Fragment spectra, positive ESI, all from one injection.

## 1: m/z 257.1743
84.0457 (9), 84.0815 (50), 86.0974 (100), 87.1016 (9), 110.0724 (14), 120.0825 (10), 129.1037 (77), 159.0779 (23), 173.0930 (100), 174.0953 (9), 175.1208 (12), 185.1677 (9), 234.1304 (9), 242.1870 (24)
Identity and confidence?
By mass alone: 86.0974 C5H12N+, 84.0815 C5H10N+. tR 1.0 min.

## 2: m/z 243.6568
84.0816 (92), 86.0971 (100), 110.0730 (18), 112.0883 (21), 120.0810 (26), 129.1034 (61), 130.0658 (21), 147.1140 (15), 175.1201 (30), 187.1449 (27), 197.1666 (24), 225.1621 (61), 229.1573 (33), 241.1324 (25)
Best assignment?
Not annotated. tR 1.0 min.

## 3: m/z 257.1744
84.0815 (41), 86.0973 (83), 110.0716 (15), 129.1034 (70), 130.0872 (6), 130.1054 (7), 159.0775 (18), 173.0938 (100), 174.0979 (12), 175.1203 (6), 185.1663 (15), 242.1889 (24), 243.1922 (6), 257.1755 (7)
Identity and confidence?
By mass alone: 86.0973 C5H12N+, 84.0815 C5H10N+. tR 1.0 min.

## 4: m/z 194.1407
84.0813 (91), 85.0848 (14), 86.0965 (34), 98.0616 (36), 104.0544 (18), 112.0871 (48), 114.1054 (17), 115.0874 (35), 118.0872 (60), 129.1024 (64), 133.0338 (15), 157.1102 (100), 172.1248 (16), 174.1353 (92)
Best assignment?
Precursor loses HF to 174.1353. By mass alone: 118.0872 C5H12NO2+, 115.0874 C5H11N2O+, 86.0965 C5H12N+. tR 1.0 min.

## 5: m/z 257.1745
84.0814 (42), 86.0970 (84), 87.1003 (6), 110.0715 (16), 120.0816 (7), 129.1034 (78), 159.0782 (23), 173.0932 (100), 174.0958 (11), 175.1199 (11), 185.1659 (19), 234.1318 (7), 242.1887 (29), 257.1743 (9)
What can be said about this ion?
By mass alone: 120.0816 C8H10N+, 86.0970 C5H12N+, 84.0814 C5H10N+. tR 1.1 min.

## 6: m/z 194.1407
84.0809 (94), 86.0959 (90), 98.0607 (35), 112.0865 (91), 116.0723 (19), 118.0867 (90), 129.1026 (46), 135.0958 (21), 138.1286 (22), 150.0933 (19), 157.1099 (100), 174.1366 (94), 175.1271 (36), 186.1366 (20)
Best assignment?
Best ion formula, uncertain: C9H16N5+. This spectrum alone may not be enough to confirm it. Much of the strong signal is not assigned to this ion. tR 1.1 min.

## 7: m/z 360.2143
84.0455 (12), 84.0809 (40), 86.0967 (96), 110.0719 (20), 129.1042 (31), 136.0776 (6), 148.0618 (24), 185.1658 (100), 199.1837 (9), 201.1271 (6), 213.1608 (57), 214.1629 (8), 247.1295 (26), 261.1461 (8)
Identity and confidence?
Tentatively Ile-Val-Glu, CCC(C)C(N)C(=O)NC(C(=O)NC(CCC(=O)O)C(=O)O)C(C)C or a related isomer (C16H29N3O6, [M+H]+). tR 1.1 min.
Chance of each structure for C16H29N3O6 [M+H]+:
Leu-Val-Glu, CC(C)CC(N)C(=O)NC(C(=O)NC(CCC(=O)O)C(=O)O)C(C)C (18%)
Ile-Val-Glu, CCC(C)C(N)C(=O)NC(C(=O)NC(CCC(=O)O)C(=O)O)C(C)C (9%)
Val-Leu-Glu, CC(C)CC(NC(=O)C(N)C(C)C)C(=O)NC(CCC(=O)O)C(=O)O (4%)
something else (69%)
Peak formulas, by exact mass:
84.0455 C4H6NO+
84.0809 C5H10N+
86.0967 C5H12N+
110.0719 C5H8N3+
185.1658 C10H21N2O+ (C6H9NO5 lost)
201.1271 C14H17O+ (C2H13N3O5 lost)
213.1608 C11H21N2O2+ (C5H9NO4 lost)
247.1295 C10H19N2O5+ (C6H11NO lost)
261.1461 C11H21N2O5+ (C5H9NO lost)

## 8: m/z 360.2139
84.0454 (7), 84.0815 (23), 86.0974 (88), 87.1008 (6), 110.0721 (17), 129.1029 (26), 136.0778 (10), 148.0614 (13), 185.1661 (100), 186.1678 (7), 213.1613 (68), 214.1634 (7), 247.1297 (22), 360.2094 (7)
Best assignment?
Tentatively Ile-Val-Glu, CCC(C)C(N)C(=O)NC(C(=O)NC(CCC(=O)O)C(=O)O)C(C)C or a related isomer (C16H29N3O6, [M+H]+). tR 1.1 min.
Chance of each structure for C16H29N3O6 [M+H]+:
Leu-Val-Glu, CC(C)CC(N)C(=O)NC(C(=O)NC(CCC(=O)O)C(=O)O)C(C)C (18%)
Ile-Val-Glu, CCC(C)C(N)C(=O)NC(C(=O)NC(CCC(=O)O)C(=O)O)C(C)C (9%)
Val-Leu-Glu, CC(C)CC(NC(=O)C(N)C(C)C)C(=O)NC(CCC(=O)O)C(=O)O (4%)
something else (69%)
Peak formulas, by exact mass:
84.0454 C4H6NO+
84.0815 C5H10N+
86.0974 C5H12N+
110.0721 C5H8N3+
129.1029 C6H13N2O+
148.0614 C5H10NO4+
185.1661 C10H21N2O+ (C6H9NO5 lost)
213.1613 C11H21N2O2+ (C5H9NO4 lost)
247.1297 C10H19N2O5+ (C6H11NO lost)
360.2094 C16H30N3O6+ precursor

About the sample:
Source: Eggerthella lenta
Mass spectrometer: maXis
Preparation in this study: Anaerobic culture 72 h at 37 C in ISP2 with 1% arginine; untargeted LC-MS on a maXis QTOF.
Time: 72 h
Strain: DSM2243DSMZ
Method: maXis
Setting: anaerobic, 37 C
Medium: ISP2 with 1% arginine
Title: UCSF E lenta cultures of 30 isolates
